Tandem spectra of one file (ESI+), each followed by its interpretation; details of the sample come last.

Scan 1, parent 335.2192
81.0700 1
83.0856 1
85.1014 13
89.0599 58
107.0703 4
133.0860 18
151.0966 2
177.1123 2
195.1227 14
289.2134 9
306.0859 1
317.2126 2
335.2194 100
Precursor loses CH2O2 to 289.2134. Formula candidates: C18H32NaO4+ 0.23. It comes off at 6.0 min.

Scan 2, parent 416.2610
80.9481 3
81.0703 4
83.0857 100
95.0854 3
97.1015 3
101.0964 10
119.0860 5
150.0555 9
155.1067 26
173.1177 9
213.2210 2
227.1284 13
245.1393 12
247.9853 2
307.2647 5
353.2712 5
Formula candidates: C19H39NNaO7+ 0.12. It comes off at 6.0 min.

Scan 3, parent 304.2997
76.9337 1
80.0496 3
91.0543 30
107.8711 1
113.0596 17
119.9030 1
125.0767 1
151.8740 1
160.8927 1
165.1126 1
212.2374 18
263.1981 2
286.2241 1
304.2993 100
Tentatively Benzododecinium, CCCCCCCCCCCC[N+](C)(C)Cc1ccccc1 or a related isomer (C21H38N, [M]+). The call may need more than this one scan. Estimated probability 0.68. It comes off at 5.9 min.
Possible structures for C21H38N [M]+ (probability): Benzododecinium, CCCCCCCCCCCC[N+](C)(C)Cc1ccccc1, p=0.68; other, p=0.32

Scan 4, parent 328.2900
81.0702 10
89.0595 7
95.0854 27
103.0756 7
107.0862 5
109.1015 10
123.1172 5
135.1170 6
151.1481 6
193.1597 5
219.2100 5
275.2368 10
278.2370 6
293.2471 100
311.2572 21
Unknown. It comes off at 6.0 min.

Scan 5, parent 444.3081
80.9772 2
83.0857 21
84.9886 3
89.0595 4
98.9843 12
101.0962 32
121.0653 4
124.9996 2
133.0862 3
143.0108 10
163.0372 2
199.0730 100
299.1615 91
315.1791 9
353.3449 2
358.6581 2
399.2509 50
Precursor loses C2H7N to 399.2509. Peaks explained: 399.2509 C18H40O7P+, 299.1615 C12H28O6P+, 199.0730 C6H16O5P+, 101.0962 C6H13O+. C20H47NO7P+; most likely C20H43O7P as [M+NH4]+. No structure assigned. Estimated probability 0.84. It comes off at 5.9 min.
Possible structures for C20H43O7P [M+NH4]+ (probability): CCCCCCOCCOP(=O)(OCCOCCCC)OCCOCCCC (in silico), p=0.10; other, p=0.90

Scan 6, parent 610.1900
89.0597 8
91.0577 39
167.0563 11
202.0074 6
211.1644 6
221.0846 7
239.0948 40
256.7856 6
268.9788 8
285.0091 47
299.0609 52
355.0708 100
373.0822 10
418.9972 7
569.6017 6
Likely siloxane background ion. Estimated probability 0.95. It comes off at 5.9 min.

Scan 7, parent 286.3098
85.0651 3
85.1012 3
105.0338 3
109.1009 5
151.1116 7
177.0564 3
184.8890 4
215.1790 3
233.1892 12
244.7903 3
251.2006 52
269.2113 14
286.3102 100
No annotation. It comes off at 5.8 min.

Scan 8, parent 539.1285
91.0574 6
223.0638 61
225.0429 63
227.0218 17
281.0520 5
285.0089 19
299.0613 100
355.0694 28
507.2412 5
Likely siloxane background ion. Estimated probability 0.95. It comes off at 6.0 min.

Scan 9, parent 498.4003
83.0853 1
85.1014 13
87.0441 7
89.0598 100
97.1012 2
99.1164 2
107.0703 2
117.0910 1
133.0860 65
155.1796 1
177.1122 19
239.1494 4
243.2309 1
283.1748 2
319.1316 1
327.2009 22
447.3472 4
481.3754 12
Precursor loses NH3 to 481.3754. Tentatively CCCCCCCCCCCOCCOCCOCCOCCOCCOCCOCCO or a related isomer (C25H52O8, [M+NH4]+). Likely class: Organooxygen compounds. Estimated probability 0.56. It comes off at 6.1 min.
Possible structures for C25H52O8 [M+NH4]+ (probability): CCCCCCCCCCCOCCOCCOCCOCCOCCOCCOCCO, p=0.56; other, p=0.44

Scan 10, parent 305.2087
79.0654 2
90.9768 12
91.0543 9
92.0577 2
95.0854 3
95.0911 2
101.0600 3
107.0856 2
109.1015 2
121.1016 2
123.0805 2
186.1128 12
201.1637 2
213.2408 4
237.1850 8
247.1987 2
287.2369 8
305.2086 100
Unknown. It comes off at 5.9 min.

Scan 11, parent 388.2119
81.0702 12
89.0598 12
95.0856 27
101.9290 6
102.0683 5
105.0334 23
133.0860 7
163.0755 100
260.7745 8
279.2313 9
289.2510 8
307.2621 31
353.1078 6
Best ion formula, uncertain: C22H30NO5+. Estimated probability 0.79. It comes off at 6.0 min.

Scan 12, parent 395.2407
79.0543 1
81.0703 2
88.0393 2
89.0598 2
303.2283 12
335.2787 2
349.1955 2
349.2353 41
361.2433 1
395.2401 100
Precursor loses CH2O2 to 349.2353. Formula candidates: C20H36NaO6+ 0.34. It comes off at 5.9 min.

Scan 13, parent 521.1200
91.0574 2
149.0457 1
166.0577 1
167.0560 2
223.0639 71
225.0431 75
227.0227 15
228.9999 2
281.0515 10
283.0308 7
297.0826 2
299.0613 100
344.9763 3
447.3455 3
Likely siloxane background ion. Estimated probability 0.95. It comes off at 6.0 min.

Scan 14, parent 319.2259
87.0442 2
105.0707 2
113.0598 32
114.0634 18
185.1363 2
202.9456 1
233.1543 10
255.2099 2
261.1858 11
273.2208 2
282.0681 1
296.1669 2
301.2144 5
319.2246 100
Precursor loses H2O to 301.2144. It comes off at 6.0 min.

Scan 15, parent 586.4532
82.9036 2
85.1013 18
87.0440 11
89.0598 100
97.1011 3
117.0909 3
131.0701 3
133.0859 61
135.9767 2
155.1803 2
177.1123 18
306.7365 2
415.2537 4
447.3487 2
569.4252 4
Likely CCCCCCCCCCCOCCOCCOCCOCCOCCOCCOCCOCCOCCO or a close isomer (C29H60O10, [M+NH4]+). Likely class: Organooxygen compounds. Estimated probability 0.70. It comes off at 6.1 min.
Possible structures for C29H60O10 [M+NH4]+ (probability): CCCCCCCCCCCOCCOCCOCCOCCOCCOCCOCCOCCOCCO, p=0.70; other, p=0.30

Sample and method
MS platform: Q Exactive
Run type: blank
Data set: Coral reef DOM - REACTOME Hawaii 2017
